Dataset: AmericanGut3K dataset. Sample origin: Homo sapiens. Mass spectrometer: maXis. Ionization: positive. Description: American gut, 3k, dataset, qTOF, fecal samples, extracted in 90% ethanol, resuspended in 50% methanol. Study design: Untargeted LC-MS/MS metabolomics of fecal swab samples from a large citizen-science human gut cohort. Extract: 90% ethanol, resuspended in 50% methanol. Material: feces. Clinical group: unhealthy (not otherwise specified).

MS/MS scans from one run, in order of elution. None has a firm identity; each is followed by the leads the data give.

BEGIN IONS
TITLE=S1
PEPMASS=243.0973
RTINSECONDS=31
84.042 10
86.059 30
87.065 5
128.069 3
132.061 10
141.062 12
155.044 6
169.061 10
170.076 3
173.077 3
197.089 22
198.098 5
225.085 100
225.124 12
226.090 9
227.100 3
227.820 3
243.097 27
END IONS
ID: Best ion formula, uncertain: C10H15N2O5+. A better scan would help confirm this. Confidence 0.80.
Annotated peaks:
- 243.097 precursor
- 225.085 C10H13N2O4+
- 169.061 C7H9N2O3+
- 155.044 C6H7N2O3+
Possible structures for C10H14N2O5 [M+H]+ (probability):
- Thymidine, Cc1cn(C2CC(O)C(CO)O2)c(=O)[nH]c1=O (18%)
- other (82%)

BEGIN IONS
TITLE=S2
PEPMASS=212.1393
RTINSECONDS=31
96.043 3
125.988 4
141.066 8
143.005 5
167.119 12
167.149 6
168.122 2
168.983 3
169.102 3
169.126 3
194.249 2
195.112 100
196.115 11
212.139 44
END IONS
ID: Composition C10H18N3O2+; not identified further. A better scan would help confirm this. Confidence 0.97.
Annotated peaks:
- 212.139 precursor
- 195.112 C10H15N2O2+
- 141.066 C6H9N2O2+
Possible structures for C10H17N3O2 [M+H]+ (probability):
- NCCCC1NC(=O)C2CCCN2C1=O (25%)
- other (75%)

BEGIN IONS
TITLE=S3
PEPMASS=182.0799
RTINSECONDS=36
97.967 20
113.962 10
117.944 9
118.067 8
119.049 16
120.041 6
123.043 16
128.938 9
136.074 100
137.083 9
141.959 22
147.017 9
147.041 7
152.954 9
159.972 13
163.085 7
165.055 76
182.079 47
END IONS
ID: Best ion formula, uncertain: C9H12NO3+. A better scan would help confirm this.

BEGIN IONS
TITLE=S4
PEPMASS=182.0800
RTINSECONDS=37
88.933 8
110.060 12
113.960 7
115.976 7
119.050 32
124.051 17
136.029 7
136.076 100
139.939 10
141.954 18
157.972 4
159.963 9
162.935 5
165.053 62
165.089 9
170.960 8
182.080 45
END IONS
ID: C9H12NO3+; most likely C9H11NO3 as [M+H]+. No structure assigned. Confidence 0.86.
Annotated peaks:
- 182.080 precursor
- 136.076 C8H10NO+
- 124.051 C7H8O2+•
- 119.050 C8H7O+
- 110.060 C6H8NO+
Possible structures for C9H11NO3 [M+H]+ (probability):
- Tyrosine, NC(Cc1ccc(O)cc1)C(=O)O (29%)
- o-Tyrosine, NC(Cc1ccccc1O)C(=O)O (5%)
- 3-Hydroxyphenylalanine, NC(Cc1cccc(O)c1)C(=O)O (3%)
- other (63%)

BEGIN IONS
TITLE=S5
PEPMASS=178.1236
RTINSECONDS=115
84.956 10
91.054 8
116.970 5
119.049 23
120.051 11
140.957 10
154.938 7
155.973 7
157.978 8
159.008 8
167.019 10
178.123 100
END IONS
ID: Composition C11H16NO+; not identified further. A better scan would help confirm this.

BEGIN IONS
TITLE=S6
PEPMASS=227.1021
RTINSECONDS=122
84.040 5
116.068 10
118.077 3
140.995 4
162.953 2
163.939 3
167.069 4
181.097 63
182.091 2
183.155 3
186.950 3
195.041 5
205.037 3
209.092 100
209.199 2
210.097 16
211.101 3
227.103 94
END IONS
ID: C10H15N2O4+; most likely C10H14N2O4 as [M+H]+. No structure assigned. A better scan would help confirm this. Confidence 0.85.
Annotated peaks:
- 227.103 precursor
- 209.092 C10H13N2O3+
- 181.097 C9H13N2O2+

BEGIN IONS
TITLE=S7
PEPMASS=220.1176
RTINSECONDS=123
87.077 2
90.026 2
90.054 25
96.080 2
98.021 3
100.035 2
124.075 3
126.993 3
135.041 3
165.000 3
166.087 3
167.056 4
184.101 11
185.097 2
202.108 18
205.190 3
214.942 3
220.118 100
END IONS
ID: Likely pantothenic acid, CC(C)(CO)C(O)C(=O)NCCC(=O)O (C9H17NO5, [M+H]+). Class: Organooxygen compounds. A better scan would help confirm this. Confidence 0.87.
Annotated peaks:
- 220.118 precursor
- 202.108 C9H16NO4+
- 124.075 C7H10NO+
- 96.080 C6H10N+
- 90.054 C3H8NO2+
Possible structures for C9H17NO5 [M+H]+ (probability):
- pantothenic acid, CC(C)(CO)C(O)C(=O)NCCC(=O)O (87%)
- other (13%)

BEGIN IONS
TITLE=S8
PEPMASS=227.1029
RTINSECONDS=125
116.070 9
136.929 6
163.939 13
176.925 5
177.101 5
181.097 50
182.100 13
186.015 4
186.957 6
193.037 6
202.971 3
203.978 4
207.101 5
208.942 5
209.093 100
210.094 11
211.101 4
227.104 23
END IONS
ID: C10H15N2O4+; most likely C10H14N2O4 as [M+H]+. No structure assigned. A better scan would help confirm this. Confidence 0.92.
Annotated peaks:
- 227.104 precursor
- 209.093 C10H13N2O3+
- 181.097 C9H13N2O2+
- 116.070 C5H10NO2+
Possible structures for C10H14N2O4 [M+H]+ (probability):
- PyroGlu-Pro, O=C1CCC(C(=O)N2CCCC2C(=O)O)N1 (29%)
- other (71%)

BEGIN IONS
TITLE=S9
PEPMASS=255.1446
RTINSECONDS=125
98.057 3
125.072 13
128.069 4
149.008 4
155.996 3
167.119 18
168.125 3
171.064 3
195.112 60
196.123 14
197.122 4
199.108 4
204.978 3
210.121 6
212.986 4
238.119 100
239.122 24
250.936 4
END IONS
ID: Best ion formula, uncertain: C11H19N4O3+. A better scan would help confirm this. Confidence 0.86.
Annotated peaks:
- 238.119 C11H16N3O3+
- 195.112 C10H15N2O2+

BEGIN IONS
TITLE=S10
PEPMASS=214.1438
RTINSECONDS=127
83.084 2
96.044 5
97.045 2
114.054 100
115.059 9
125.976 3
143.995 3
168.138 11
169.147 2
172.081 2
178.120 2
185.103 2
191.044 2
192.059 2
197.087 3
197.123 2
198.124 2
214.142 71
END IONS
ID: C11H20NO3+; most likely C11H19NO3 as [M+H]+. No structure assigned. A better scan would help confirm this. Confidence 0.82.
Annotated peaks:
- 214.142 precursor
- 168.138 C10H18NO+
- 114.054 C5H8NO2+
- 96.044 C5H6NO+

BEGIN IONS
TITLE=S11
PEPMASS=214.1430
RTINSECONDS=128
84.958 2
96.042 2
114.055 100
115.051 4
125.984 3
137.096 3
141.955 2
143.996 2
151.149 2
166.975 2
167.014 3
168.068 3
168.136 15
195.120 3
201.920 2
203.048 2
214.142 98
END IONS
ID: C11H20NO3+; most likely C11H19NO3 as [M+H]+. No structure assigned. A better scan would help confirm this. Confidence 0.76.
Annotated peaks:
- 214.142 precursor
- 114.055 C5H8NO2+

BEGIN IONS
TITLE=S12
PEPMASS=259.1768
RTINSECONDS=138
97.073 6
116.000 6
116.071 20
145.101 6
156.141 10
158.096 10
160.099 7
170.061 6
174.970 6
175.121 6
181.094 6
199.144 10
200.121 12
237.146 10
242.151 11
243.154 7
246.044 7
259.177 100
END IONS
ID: Best ion formula, uncertain: C11H23N4O3+.

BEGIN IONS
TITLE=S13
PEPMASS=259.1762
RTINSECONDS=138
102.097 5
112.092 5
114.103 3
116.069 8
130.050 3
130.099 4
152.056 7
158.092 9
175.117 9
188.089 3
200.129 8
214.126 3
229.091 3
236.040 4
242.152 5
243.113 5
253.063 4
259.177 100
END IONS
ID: C11H23N4O3+; most likely C11H22N4O3 as [M+H]+. No structure assigned.

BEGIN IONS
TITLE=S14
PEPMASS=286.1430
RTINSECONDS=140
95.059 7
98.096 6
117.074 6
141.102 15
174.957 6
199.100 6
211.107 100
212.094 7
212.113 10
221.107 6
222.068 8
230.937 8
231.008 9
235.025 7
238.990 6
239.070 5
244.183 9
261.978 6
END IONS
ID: By mass alone: 98.096 C6H12N+, 95.059 C5H7N2+.

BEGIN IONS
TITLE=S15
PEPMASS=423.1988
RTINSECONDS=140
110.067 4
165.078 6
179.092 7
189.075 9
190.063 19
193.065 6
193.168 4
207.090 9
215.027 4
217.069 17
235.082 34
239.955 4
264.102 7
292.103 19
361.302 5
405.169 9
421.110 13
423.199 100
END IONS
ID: Unknown.

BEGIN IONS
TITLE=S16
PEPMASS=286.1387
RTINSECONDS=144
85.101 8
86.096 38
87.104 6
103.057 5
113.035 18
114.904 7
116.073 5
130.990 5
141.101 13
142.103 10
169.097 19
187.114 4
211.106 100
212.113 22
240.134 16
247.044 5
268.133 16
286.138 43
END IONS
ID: C12H20N3O5+; most likely C12H19N3O5 as [M+H]+. No structure assigned. Confidence 0.81.
Annotated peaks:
- 286.138 precursor
- 240.134 C11H18N3O3+
- 211.106 C10H15N2O3+
- 169.097 C8H13N2O2+
- 141.101 C7H13N2O+
- 113.035 C4H5N2O2+
- 86.096 C5H12N+
- 85.101 C6H13+

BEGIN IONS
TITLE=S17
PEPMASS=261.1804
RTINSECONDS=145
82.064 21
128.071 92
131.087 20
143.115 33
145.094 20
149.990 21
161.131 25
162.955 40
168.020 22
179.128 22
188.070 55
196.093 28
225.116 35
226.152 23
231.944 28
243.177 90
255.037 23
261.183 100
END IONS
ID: Best ion formula, uncertain: C12H25N2O4+. A better scan would help confirm this.

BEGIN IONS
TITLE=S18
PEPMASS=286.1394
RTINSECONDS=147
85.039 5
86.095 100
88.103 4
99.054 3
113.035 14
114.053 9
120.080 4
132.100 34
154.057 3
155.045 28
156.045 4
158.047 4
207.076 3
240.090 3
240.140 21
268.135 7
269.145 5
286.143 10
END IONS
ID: C12H20N3O5+; most likely C12H19N3O5 as [M+H]+. No structure assigned. Class: Carboxylic acids and derivatives. Confidence 0.88.
Annotated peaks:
- 155.045 C6H7N2O3+
- 120.080 C8H10N+
- 86.095 C5H12N+
- 85.039 C3H5N2O+
Possible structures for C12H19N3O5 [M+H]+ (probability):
- CC(C)CC(NC(=O)CCC1NC(=O)NC1=O)C(=O)O (25%)
- other (75%)

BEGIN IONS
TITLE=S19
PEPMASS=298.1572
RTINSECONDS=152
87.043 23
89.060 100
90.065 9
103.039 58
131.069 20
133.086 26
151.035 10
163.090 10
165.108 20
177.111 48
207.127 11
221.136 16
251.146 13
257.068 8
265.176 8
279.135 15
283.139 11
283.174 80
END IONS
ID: By mass alone: 89.060 C4H9O2+, 87.043 C4H7O2+. Often a marker: 89.060 (polyethylene glycol unit); isomers are possible.

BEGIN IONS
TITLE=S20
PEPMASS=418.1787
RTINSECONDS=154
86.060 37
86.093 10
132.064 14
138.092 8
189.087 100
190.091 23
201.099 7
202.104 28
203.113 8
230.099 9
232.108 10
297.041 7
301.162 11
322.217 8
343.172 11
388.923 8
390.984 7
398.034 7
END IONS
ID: By mass alone: 138.092 C8H12NO+, 86.060 C4H8NO+.

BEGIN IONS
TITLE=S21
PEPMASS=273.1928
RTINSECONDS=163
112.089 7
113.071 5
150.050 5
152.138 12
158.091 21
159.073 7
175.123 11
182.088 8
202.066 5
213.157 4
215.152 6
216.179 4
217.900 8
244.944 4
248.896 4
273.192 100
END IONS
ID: C12H25N4O3+; most likely C12H24N4O3 as [M+H]+. No structure assigned.

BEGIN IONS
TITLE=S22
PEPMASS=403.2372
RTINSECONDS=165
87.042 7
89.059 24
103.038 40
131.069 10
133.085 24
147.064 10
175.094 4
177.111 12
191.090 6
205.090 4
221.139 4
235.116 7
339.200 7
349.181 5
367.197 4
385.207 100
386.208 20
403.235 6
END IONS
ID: Likely magnesium adduct ion: MgC14H36N4O6Na+. Confidence 0.73.

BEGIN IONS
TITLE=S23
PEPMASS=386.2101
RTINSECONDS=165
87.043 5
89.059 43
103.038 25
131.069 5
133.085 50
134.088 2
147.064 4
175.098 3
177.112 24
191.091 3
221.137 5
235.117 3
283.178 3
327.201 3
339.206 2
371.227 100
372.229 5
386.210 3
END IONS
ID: Likely magnesium adduct ion: MgC13H34N2O9+. Confidence 0.74.

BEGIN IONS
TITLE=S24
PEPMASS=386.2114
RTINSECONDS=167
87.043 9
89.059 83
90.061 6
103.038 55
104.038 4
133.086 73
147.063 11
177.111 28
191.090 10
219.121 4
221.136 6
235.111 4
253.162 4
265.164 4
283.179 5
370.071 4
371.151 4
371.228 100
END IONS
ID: Likely magnesium adduct ion: MgC13H34N2O9+. Confidence 0.74.

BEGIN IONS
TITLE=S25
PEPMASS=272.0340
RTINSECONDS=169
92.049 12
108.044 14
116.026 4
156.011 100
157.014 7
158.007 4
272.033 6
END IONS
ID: Formula candidates: C9H10N3O5S+ (score 0.51, explains 92%). If right, neutral C9H9N3O5S, [M+H]+. Under C9H10N3O5S+: main product ions: 156.011 C6H6NO2S+, 108.044 C6H6NO+, 92.049 C6H6N+.
